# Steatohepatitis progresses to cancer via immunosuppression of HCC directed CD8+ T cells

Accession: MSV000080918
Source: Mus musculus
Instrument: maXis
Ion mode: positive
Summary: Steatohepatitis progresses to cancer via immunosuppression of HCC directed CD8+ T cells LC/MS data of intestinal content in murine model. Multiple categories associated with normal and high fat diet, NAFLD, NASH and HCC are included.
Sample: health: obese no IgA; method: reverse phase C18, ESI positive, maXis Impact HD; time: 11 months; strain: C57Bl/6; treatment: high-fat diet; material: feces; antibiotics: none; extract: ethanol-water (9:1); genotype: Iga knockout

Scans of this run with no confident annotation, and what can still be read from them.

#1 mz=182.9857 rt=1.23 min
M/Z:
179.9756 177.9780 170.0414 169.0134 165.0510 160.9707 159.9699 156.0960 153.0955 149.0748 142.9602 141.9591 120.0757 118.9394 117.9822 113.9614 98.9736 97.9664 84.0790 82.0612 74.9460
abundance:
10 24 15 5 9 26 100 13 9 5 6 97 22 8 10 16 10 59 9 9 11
Reads as inorganic or metal-containing ion.

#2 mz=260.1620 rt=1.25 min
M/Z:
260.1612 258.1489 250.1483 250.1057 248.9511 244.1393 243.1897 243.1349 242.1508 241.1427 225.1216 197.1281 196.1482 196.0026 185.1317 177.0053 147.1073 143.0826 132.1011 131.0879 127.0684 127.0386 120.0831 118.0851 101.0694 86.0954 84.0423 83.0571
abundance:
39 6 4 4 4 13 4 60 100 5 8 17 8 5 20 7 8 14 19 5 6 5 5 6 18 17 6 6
Ion formula C11H22N3O4+; adduct and structure open. Class: Carboxylic acids and derivatives. This scan alone may not settle the call.
Peak formulas, by exact mass: 86.0954: C5H12N+; 127.0386: C6H7O3+; 132.1011: C6H14NO2+; 143.0826: C6H11N2O2+; 197.1281: C10H17N2O2+ (loss of CH5NO2); 242.1508: C11H20N3O3+ (loss of H2O); 243.1349: C11H19N2O4+ (loss of NH3); 260.1612: C11H22N3O4+ (precursor)
Candidates, with the chance of each: 0.25 Pyroglutamylleucine, CC(C)CC(NC(=O)C1CCC(=O)N1)C(=O)O as [M+NH4]+; 0.05 2-amino-6-[[(2R)-2-amino-5-oxopentanoyl]amino]hexanoic acid, NC(CCCCNC(=O)C(N)CCC=O)C(=O)O as [M+H]+; 0.70 something else

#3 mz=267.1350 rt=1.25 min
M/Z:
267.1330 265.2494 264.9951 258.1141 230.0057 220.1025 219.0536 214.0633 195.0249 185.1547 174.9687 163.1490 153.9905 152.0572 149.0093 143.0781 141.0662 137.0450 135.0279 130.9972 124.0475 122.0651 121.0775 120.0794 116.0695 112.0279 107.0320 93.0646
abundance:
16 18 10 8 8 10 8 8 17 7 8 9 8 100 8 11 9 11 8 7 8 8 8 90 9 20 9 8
Ion formula probably C13H19N2O4+. This scan alone may not settle the call.

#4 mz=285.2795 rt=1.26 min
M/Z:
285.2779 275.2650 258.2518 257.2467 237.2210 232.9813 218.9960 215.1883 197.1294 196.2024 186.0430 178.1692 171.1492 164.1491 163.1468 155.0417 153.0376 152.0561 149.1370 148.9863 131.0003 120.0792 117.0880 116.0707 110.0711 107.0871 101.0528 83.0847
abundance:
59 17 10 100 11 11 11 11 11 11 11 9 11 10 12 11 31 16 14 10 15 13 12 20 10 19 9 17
Neutral losses: C2H4 to 257.2467. Fragments with one fitting formula: 83.0847 C6H11+. No confident formula. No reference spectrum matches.

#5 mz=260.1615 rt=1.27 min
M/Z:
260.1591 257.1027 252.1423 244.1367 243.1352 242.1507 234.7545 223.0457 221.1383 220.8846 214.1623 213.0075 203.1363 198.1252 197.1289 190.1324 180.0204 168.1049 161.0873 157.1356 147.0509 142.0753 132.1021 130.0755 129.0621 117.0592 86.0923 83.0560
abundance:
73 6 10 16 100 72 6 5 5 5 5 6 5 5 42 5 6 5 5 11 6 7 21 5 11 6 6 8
Ion C11H22N3O4+, likely [M+H]+ of C11H21N3O4; structure open. This scan alone may not settle the call.
Peak formulas, by exact mass: 132.1021: C6H14NO2+; 197.1289: C10H17N2O2+ (loss of CH5NO2); 242.1507: C11H20N3O3+ (loss of H2O); 243.1352: C11H19N2O4+ (loss of NH3); 260.1591: C11H22N3O4+ (precursor)

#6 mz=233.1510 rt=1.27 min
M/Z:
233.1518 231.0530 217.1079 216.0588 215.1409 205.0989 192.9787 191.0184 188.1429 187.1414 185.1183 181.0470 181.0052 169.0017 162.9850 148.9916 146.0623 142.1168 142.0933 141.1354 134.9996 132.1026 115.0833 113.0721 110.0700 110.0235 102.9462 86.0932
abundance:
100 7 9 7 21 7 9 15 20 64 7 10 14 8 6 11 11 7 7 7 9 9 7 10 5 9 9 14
Neutral losses: H2O to 215.1409. Fragments with one fitting formula: 132.1026 C6H14NO2+, 113.0721 C5H9N2O+. No confident formula. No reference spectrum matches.

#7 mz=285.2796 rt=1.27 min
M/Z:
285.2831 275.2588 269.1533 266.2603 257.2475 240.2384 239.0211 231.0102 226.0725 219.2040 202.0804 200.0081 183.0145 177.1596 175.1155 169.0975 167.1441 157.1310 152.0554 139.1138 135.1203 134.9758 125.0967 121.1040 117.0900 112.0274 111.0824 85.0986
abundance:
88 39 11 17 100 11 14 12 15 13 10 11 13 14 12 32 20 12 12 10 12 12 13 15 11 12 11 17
Neutral losses: C2H4 to 257.2475. No confident formula. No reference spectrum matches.

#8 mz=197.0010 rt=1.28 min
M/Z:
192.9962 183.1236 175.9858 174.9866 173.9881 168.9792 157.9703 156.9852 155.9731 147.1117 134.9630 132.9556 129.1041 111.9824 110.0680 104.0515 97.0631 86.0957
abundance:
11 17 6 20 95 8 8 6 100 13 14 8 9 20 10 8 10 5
Reads as inorganic or metal-containing ion.
